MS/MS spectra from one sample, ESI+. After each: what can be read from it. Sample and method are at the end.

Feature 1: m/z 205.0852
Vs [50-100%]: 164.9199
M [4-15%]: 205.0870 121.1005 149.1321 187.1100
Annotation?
Ion formula probably C12H13O3+. The call may need more than this one scan. Some main peaks are unassigned, so the spectrum may be mixed. It comes off at 2.6 min.

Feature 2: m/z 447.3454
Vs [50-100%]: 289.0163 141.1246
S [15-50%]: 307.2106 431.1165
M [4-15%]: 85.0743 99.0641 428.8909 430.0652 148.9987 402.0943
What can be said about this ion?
Ion formula probably C28H47O4+. A better scan would help confirm this. Some main peaks are unassigned, so the spectrum may be mixed. It comes off at 2.4 min.

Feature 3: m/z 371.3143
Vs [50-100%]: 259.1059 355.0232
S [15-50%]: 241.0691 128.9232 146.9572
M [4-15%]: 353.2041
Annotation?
Ion formula probably C22H43O4+. A better scan would help confirm this. Some main peaks are unassigned, so the spectrum may be mixed. It comes off at 2.4 min.

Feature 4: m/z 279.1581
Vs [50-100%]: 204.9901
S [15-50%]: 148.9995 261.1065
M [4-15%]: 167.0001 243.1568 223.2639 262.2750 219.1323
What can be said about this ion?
Ion formula probably C16H23O4+. A better scan would help confirm this. Some main peaks are unassigned, so the spectrum may be mixed. It comes off at 2.6 min.

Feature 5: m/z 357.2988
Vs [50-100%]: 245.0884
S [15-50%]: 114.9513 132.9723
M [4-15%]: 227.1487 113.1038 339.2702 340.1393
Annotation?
The ion is C21H41O4+. A better scan would help confirm this. Some main peaks are unassigned, so the spectrum may be mixed. It comes off at 2.4 min.

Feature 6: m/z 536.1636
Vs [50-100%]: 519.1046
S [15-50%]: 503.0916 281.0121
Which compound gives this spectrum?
Likely siloxane background ion. A better scan would help confirm this. It comes off at 2.4 min.

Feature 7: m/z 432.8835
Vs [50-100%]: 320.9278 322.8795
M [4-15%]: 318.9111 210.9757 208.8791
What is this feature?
Likely inorganic or metal-containing ion. A better scan would help confirm this. It comes off at 2.3 min.

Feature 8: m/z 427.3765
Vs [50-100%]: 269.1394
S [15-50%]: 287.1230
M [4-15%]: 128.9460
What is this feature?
The ion is C26H51O4+. A better scan would help confirm this. Some main peaks are unassigned, so the spectrum may be mixed. It comes off at 2.5 min.

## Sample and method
Species: Mus musculus
Instrument: LTQ Orbitrap Velos
Run details: method: LC-MS/MS lipidomics, positive mode, C18 150 mm; treatment: West Nile virus E218A mutant; material: brain cortex; strain: C57BL/6J; extract: MPLEx chloroform/methanol, lipid phase; time: 2 days
Study: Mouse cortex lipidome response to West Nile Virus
Tags: omics, lipidomics, WNV
